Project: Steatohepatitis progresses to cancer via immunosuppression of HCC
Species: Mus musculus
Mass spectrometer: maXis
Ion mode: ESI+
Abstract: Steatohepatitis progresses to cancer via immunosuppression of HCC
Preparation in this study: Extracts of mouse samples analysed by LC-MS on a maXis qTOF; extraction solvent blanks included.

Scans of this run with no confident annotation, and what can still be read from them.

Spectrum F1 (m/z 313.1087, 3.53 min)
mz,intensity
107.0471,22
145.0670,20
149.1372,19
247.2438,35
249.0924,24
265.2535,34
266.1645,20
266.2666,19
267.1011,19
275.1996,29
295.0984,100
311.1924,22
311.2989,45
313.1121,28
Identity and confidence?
Best ion formula, uncertain: C18H17O5+. Some main peaks are unassigned, so the spectrum may be mixed.

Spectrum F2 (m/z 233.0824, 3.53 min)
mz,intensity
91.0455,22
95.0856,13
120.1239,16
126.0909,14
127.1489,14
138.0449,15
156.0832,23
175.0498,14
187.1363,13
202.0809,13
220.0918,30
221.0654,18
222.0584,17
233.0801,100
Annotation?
Formula: undetermined. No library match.

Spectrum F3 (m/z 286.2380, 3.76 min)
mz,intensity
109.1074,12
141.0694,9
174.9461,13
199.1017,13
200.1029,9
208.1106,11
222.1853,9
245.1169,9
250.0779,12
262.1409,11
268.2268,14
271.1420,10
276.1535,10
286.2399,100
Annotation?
Best ion formula, uncertain: C16H32NO3+.

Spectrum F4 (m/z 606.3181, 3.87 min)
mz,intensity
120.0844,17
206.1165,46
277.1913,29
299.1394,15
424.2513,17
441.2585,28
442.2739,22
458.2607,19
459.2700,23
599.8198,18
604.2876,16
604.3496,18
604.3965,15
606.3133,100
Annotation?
Formula: undetermined. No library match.

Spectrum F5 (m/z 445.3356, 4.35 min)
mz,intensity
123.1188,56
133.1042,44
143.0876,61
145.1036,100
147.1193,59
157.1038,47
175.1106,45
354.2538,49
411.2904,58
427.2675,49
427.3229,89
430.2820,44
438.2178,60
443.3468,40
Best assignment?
Best ion formula, uncertain: C28H45O4+. This scan alone may not settle the call.

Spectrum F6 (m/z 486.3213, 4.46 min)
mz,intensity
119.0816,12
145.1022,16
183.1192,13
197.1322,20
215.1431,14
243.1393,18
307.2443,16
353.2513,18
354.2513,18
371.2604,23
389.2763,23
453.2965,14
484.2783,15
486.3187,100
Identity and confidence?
Best ion formula, uncertain: C29H44NO5+. This scan alone may not settle the call.

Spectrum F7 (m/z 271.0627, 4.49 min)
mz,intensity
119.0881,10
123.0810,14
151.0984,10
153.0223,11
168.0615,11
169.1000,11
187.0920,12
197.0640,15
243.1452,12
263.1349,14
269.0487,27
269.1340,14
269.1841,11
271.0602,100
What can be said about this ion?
Best ion formula, uncertain: C15H11O5+. This scan alone may not settle the call. Some main peaks are unassigned, so the spectrum may be mixed.

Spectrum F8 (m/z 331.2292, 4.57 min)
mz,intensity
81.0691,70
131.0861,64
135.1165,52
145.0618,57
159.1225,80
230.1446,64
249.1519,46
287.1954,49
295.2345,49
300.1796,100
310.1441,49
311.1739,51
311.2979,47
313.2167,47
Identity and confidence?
Composition C21H31O3+; not identified further. This scan alone may not settle the call. Some main peaks are unassigned, so the spectrum may be mixed.

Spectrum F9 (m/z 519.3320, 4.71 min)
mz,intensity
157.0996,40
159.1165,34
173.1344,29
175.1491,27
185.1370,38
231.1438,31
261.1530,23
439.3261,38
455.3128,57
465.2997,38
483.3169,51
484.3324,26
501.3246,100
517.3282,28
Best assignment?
Best ion formula, uncertain: C30H47O7+.

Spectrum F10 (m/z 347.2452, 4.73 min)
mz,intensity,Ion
83.0862,19,C6H11+
133.1002,15,C10H13+
145.1091,14,
167.1077,13,C10H15O2+
173.1173,13,C9H17O3+
189.1613,12,
247.2069,16,C17H27O+
275.1986,32,C18H27O2+
276.2118,17,
293.2121,100,C18H29O3+
294.2153,43,
300.2021,13,
311.2219,62,C18H31O4+
312.2288,29,
Which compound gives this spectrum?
C18H35O6+; most likely C18H34O6 as [M+H]+. No structure assigned. This scan alone may not settle the call.
Structure candidates for C18H34O6 [M+H]+, most likely first: Phloionic acid, O=C(O)CCCCCCCC(O)C(O)CCCCCCCC(=O)O 0.27; none of these 0.73

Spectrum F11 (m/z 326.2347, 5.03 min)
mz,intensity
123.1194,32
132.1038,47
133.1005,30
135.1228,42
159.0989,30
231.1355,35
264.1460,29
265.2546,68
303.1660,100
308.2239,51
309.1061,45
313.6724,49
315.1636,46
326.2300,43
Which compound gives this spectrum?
Best ion formula, uncertain: C18H32NO4+. This scan alone may not settle the call. Some main peaks are unassigned, so the spectrum may be mixed.

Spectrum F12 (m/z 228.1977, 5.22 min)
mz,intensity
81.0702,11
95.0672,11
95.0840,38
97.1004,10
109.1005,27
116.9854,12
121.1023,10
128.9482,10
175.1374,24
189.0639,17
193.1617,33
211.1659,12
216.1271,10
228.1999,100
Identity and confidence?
Neutral losses: H2O + NH3 to 193.1617. Fragments with one fitting formula: 81.0702 C6H9+. Formula: undetermined. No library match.

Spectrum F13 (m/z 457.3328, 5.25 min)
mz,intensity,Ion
95.0871,33,C7H11+
133.1031,70,
149.1329,33,C11H17+
161.1337,65,C12H17+
173.1324,49,C13H17+
177.1636,40,C13H21+
187.1491,29,C14H19+
191.1443,33,C13H19O+
205.1623,100,
221.1892,48,C15H25O+
421.3133,48,C29H41O2+
439.3200,86,C29H43O3+
440.3276,30,
457.3311,96,precursor
Identity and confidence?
C29H45O4+; most likely C29H44O4 as [M+H]+. No structure assigned.

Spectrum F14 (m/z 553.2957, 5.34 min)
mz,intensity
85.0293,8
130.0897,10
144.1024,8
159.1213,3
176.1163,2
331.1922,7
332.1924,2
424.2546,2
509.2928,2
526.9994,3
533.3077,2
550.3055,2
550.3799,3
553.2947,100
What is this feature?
Neutral losses: C5H7NO3 to 424.2546. Fragments with one fitting formula: 85.0293 C4H5O2+. Formula: undetermined. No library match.

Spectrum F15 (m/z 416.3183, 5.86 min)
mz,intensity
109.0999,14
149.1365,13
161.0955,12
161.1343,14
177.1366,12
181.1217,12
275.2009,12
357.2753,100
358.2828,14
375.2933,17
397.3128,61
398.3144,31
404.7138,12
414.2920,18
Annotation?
Composition C26H42NO3+; not identified further. This scan alone may not settle the call.

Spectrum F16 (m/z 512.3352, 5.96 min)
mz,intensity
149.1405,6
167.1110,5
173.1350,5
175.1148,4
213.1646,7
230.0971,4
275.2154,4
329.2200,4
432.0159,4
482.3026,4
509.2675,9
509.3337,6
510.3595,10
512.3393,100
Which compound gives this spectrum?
Best ion formula, uncertain: C29H47NNaO5+. This ion alone may not settle the call.

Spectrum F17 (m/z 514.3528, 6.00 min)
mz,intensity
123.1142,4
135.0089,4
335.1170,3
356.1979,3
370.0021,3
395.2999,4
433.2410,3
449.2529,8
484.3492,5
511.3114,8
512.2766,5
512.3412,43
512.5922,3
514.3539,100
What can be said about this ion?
Candidate ion formulas, none certain: C31H48NO5+ 0.11. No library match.

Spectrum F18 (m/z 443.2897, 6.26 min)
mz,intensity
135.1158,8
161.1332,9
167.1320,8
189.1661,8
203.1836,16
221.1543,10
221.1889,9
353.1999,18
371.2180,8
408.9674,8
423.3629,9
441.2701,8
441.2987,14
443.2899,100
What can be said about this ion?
Best ion formula, uncertain: C24H40N2NaO4+. This ion alone may not settle the call.

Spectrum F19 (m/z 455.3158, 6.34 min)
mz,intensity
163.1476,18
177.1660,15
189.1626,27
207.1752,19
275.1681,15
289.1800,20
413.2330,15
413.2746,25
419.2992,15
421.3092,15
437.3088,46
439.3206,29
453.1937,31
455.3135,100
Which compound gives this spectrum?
Best ion formula, uncertain: C29H43O4+.

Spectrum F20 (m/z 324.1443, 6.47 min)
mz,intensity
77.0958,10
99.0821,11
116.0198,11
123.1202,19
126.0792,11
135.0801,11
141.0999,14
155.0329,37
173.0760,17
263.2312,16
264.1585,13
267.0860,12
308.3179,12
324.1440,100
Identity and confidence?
Fragments with one fitting formula: 99.0821 C6H11O+. Formula: undetermined. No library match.

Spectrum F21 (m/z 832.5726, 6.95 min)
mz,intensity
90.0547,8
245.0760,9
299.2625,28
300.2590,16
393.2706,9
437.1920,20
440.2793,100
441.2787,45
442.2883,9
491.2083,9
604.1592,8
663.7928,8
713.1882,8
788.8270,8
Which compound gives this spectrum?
Fragments with one fitting formula: 90.0547 C3H8NO2+. Formula: undetermined. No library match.

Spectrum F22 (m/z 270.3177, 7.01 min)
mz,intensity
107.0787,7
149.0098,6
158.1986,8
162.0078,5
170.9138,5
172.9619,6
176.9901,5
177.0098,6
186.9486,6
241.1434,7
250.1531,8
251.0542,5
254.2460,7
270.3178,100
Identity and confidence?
Best ion formula, uncertain: C18H40N+. Possibly formed in the source.

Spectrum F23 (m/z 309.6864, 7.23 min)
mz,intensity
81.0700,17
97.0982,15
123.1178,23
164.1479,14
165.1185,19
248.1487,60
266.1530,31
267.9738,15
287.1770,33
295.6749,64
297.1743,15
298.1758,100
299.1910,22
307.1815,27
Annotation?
Fragments with one fitting formula: 81.0700 C6H9+. Formula: undetermined. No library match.

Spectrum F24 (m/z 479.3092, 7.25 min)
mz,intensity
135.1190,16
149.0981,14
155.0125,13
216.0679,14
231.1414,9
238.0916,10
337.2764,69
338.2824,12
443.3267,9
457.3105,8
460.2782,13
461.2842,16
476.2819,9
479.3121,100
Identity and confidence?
Best ion formula, uncertain: C29H44NaO4+. This ion alone may not settle the call.

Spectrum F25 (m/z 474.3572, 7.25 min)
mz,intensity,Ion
133.0996,11,C10H13+
161.1357,11,
175.1463,16,C13H19+
177.1735,11,
199.1425,9,
201.1643,11,C15H21+
299.2622,19,
313.2080,12,
393.3134,14,C28H41O+
426.2798,9,
439.3166,12,C29H43O3+
457.3332,100,C29H45O4+
458.3359,16,
459.3390,10,
Annotation?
Best ion formula, uncertain: C29H48NO4+.

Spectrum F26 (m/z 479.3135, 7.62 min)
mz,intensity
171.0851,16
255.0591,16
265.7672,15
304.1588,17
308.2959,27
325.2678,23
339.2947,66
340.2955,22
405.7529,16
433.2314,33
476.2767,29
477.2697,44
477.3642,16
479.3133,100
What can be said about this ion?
Best ion formula, uncertain: C24H48O7P+. This ion alone may not settle the call. Some main peaks are unassigned, so the spectrum may be mixed.

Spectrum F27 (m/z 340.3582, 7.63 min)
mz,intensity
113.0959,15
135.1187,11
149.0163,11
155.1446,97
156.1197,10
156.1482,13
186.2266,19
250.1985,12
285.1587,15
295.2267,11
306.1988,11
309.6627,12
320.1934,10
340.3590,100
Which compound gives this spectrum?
Composition C22H46NO+; not identified further. This scan alone may not settle the call.

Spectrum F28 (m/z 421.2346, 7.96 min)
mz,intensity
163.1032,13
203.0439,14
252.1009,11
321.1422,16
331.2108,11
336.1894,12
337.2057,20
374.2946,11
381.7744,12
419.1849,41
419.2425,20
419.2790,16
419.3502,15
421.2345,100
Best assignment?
Best ion formula, uncertain: C18H39NaO7P+. This scan alone may not settle the call.

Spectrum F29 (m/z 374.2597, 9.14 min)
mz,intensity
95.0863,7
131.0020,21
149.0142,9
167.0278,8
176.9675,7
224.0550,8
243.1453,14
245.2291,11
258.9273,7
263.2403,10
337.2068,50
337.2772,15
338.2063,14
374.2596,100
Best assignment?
Fragments with one fitting formula: 95.0863 C7H11+. Formula: undetermined. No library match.
